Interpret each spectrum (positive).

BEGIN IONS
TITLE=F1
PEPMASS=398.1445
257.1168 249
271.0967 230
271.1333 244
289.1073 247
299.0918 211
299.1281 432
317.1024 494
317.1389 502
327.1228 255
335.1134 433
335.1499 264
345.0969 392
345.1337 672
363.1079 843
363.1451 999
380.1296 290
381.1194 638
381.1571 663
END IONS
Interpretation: Ion formula C18H24NO9+; adduct and structure open. Confidence 0.95. Elutes at 3.6 min.
Annotated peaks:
- m/z 257.1168 C16H17O3+
- m/z 271.0967 C16H15O4+
- m/z 271.1333 C17H19O3+
- m/z 289.1073 C16H17O5+
- m/z 299.0918 C17H15O5+
- m/z 317.1024 C17H17O6+
- m/z 335.1134 C17H19O7+
- m/z 345.0969 C18H17O7+
- m/z 363.1079 C18H19O8+
- m/z 381.1194 C18H21O9+

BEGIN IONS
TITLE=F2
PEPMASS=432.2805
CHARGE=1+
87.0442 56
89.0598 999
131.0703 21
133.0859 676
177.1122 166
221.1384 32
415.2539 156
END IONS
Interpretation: Likely Nonaethylene glycol, OCCOCCOCCOCCOCCOCCOCCOCCOCCO (C18H38O10, [M+NH4]+). Likely class: Organooxygen compounds. Confidence 0.88. Elutes at 3.6 min.
Annotated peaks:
- m/z 87.0442 C4H7O2+
- m/z 89.0598 C4H9O2+ (*CCOCCO)
- m/z 133.0859 C6H13O3+ (*CCOCCOCCO)
- m/z 177.1122 C8H17O4+ (*CCOCCOCCOCCO)
- m/z 415.2539 C18H39O10+
Ranked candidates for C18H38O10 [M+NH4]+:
- Nonaethylene glycol, OCCOCCOCCOCCOCCOCCOCCOCCOCCO (88%)
- none of these (12%)

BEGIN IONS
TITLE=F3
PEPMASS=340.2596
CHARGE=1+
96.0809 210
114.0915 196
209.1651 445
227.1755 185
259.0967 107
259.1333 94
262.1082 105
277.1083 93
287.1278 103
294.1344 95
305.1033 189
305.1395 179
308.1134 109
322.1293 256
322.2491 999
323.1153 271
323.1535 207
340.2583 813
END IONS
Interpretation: Likely O=C1CCCCCNC(=O)CCCCCNC(=O)CCCCCN1 (C18H33N3O3, [M+H]+). Likely class: Lactams. A better scan would help confirm this. Confidence 0.70. Elutes at 3.7 min.
Annotated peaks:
- m/z 96.0809 C6H10N+
- m/z 114.0915 C6H12NO+
- m/z 209.1651 C12H21N2O+
- m/z 227.1755 C12H23N2O2+
- m/z 322.2491 C18H32N3O2+
- m/z 340.2583 precursor
Ranked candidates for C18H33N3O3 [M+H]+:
- O=C1CCCCCNC(=O)CCCCCNC(=O)CCCCCN1 (70%)
- none of these (30%)

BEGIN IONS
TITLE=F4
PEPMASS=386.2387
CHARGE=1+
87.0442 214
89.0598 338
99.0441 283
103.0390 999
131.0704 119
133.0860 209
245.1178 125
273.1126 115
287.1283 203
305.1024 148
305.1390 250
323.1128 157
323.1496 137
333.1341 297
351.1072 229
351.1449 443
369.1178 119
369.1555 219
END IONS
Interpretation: C16H36NO9+; most likely C16H32O9 as [M+NH4]+. No structure assigned. Much of the strong signal is not assigned to this ion. Elutes at 4.3 min.

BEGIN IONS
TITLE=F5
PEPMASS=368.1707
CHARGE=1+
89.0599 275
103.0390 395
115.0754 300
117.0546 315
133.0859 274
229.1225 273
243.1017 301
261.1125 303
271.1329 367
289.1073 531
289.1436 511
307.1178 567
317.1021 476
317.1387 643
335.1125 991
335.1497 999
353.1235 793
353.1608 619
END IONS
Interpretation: Tentative composition C18H26NO7+. Confidence 0.81. Elutes at 4.2 min.
Annotated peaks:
- m/z 89.0599 C4H9O2+
- m/z 103.0390 C4H7O3+
- m/z 115.0754 C6H11O2+
- m/z 117.0546 C5H9O3+
- m/z 133.0859 C6H13O3+
- m/z 229.1225 C15H17O2+
- m/z 243.1017 C15H15O3+
- m/z 261.1125 C15H17O4+
- m/z 271.1329 C17H19O3+
- m/z 289.1073 C16H17O5+
- m/z 289.1436 C17H21O4+
- m/z 307.1178 C16H19O6+

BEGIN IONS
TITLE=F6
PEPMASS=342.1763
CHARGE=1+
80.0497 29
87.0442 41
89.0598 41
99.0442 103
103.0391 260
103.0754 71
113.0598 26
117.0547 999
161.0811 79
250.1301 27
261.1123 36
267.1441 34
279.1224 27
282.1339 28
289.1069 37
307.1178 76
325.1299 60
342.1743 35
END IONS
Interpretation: [M+NH4]+ of C13H24O9; a weak lead is COC(=O)COCCOCCOCCOCCOCC(=O)O or something close to it. Likely class: Carboxylic acids and derivatives. Confidence 0.50. Elutes at 3.8 min.
Annotated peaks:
- m/z 87.0442 C4H7O2+
- m/z 89.0598 C4H9O2+
- m/z 99.0442 C5H7O2+
- m/z 103.0391 C4H7O3+
- m/z 103.0754 C5H11O2+
- m/z 117.0547 C5H9O3+
- m/z 161.0811 C7H13O4+
- m/z 342.1743 precursor
Ranked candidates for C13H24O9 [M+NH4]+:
- COC(=O)COCCOCCOCCOCCOCC(=O)O (24%)
- none of these (76%)

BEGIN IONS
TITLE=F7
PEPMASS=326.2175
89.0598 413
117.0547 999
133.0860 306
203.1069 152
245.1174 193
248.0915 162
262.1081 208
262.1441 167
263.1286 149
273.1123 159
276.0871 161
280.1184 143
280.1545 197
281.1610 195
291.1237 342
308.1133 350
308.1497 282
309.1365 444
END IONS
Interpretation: Tentative composition C14H32NO7+. A better scan would help confirm this. Much of the strong signal is not assigned to this ion. Elutes at 3.9 min.

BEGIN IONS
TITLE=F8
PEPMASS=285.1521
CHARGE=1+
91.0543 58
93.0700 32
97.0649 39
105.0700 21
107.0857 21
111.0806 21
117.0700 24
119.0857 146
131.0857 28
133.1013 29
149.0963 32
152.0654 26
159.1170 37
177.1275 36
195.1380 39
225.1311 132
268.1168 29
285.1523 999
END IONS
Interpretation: Tentative composition C15H25O3S+. Confidence 0.85. Elutes at 3.7 min.
Annotated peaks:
- m/z 91.0543 C7H7+
- m/z 93.0700 C7H9+
- m/z 97.0649 C6H9O+
- m/z 105.0700 C8H9+
- m/z 107.0857 C8H11+
- m/z 111.0806 C7H11O+
- m/z 117.0700 C9H9+
- m/z 119.0857 C9H11+
- m/z 131.0857 C10H11+
- m/z 133.1013 C10H13+
- m/z 149.0963 C10H13O+
- m/z 152.0654 C9H12S+•
- m/z 159.1170 C12H15+
- m/z 177.1275 C12H17O+
- m/z 195.1380 C12H19O2+
- m/z 225.1311 C13H21OS+
- m/z 285.1523 precursor

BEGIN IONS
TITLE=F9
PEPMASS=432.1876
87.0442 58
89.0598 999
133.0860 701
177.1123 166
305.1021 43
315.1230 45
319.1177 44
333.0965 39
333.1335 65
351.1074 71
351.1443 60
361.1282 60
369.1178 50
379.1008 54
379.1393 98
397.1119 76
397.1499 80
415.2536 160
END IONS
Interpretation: Tentative composition C19H30NO10+. Confidence 0.81. Elutes at 3.8 min.
Annotated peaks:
- m/z 87.0442 C4H7O2+
- m/z 89.0598 C4H9O2+
- m/z 133.0860 C6H13O3+
- m/z 177.1123 C8H17O4+
- m/z 305.1021 C16H17O6+
- m/z 315.1230 C18H19O5+
- m/z 319.1177 C17H19O6+
- m/z 333.1335 C18H21O6+
- m/z 351.1074 C17H19O8+
- m/z 351.1443 C18H23O7+
- m/z 361.1282 C19H21O7+
- m/z 369.1178 C17H21O9+
- m/z 379.1393 C19H23O8+
- m/z 397.1499 C19H25O9+

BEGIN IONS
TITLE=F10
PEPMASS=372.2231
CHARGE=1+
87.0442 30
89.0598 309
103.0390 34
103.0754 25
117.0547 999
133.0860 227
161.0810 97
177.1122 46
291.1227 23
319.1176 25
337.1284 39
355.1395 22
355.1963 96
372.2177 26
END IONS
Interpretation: Likely COC(=O)COCCOCCOCCOCCOCCOCCO (C15H30O9, [M+NH4]+). Confidence 0.73. Elutes at 4.0 min.
Annotated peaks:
- m/z 89.0598 C4H9O2+ (*CCOCCO)
- m/z 117.0547 C5H9O3+
- m/z 133.0860 C6H13O3+ (*CCOCCOCCO)
- m/z 161.0810 C7H13O4+
- m/z 177.1122 C8H17O4+ (*CCOCCOCCOCCO)
- m/z 355.1963 C15H31O9+
Ranked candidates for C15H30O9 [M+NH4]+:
- COC(=O)COCCOCCOCCOCCOCCOCCO (73%)
- O=C(O)CCOCCOCCOCCOCCOCCOCCO (5%)
- none of these (22%)

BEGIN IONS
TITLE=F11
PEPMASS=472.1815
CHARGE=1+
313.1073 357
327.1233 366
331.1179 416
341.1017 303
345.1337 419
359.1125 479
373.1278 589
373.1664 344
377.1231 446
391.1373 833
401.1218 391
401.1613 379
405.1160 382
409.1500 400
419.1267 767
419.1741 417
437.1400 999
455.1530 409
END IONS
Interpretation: C21H30NO11+; most likely C21H26O11 as [M+NH4]+. No structure assigned. Elutes at 4.3 min.

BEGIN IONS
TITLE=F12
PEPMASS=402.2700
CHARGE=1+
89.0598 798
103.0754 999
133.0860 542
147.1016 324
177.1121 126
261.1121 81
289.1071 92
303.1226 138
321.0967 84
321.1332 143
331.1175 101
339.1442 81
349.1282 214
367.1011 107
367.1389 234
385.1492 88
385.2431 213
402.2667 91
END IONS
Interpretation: [M+NH4]+ of C17H36O9; a weak lead is COCCOCCOCCOCCOCCOCCOCCOCCO or something close to it. Confidence 0.52. Elutes at 4.0 min.
Annotated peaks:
- m/z 89.0598 C4H9O2+
- m/z 103.0754 C5H11O2+
- m/z 133.0860 C6H13O3+
- m/z 147.1016 C7H15O3+
- m/z 177.1121 C8H17O4+
- m/z 385.2431 C17H37O9+
- m/z 402.2667 precursor
Ranked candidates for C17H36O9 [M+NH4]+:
- COCCOCCOCCOCCOCCOCCOCCOCCO (35%)
- none of these (65%)

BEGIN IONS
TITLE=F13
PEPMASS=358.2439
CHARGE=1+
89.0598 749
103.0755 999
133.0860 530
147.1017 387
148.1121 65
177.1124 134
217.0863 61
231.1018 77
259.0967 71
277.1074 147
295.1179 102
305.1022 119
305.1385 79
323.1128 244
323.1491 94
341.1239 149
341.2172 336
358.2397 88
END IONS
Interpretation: [M+NH4]+ of C15H32O8; a weak lead is COCCOCCOCCOCCOCCOCCOCCO or something close to it. Likely class: Organooxygen compounds. Confidence 0.51. Elutes at 3.8 min.
Annotated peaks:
- m/z 89.0598 C4H9O2+
- m/z 103.0755 C5H11O2+
- m/z 133.0860 C6H13O3+
- m/z 147.1017 C7H15O3+
- m/z 177.1124 C8H17O4+
- m/z 341.2172 C15H33O8+
- m/z 358.2397 precursor
Ranked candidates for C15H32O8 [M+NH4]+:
- COCCOCCOCCOCCOCCOCCOCCO (40%)
- none of these (60%)

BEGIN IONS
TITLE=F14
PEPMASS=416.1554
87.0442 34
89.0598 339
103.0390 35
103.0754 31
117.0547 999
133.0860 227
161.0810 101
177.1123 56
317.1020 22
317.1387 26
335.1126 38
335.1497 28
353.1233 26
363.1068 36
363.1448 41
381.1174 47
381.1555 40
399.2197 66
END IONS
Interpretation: C18H26NO10+; most likely C18H22O10 as [M+NH4]+. No structure assigned. Confidence 0.86. Elutes at 4.2 min.
Annotated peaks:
- m/z 89.0598 C4H9O2+
- m/z 117.0547 C5H9O3+
- m/z 133.0860 C6H13O3+
- m/z 161.0810 C7H13O4+
- m/z 177.1123 C8H17O4+
- m/z 381.1174 C18H21O9+

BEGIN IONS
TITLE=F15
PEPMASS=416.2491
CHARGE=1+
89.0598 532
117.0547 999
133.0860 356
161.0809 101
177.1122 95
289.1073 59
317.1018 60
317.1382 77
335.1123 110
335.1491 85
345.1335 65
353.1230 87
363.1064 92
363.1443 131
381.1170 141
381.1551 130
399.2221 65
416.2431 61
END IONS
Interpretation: [M+NH4]+ of C17H34O10; a weak lead is COC(=O)COCCOCCOCCOCCOCCOCCOCCO or something close to it. Likely class: Carboxylic acids and derivatives. Confidence 0.52. Elutes at 4.2 min.
Annotated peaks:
- m/z 89.0598 C4H9O2+
- m/z 117.0547 C5H9O3+
- m/z 133.0860 C6H13O3+
- m/z 161.0809 C7H13O4+
- m/z 177.1122 C8H17O4+
- m/z 399.2221 C17H35O10+
Ranked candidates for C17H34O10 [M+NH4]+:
- COC(=O)COCCOCCOCCOCCOCCOCCOCCO (38%)
- none of these (62%)

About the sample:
Source given for the study: Ocean Environmental Samples
Instrument: Q Exactive
Study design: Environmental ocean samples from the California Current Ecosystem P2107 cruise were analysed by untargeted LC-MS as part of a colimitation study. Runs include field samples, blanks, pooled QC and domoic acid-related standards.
Sample metadata: method: Q Exactive
Project: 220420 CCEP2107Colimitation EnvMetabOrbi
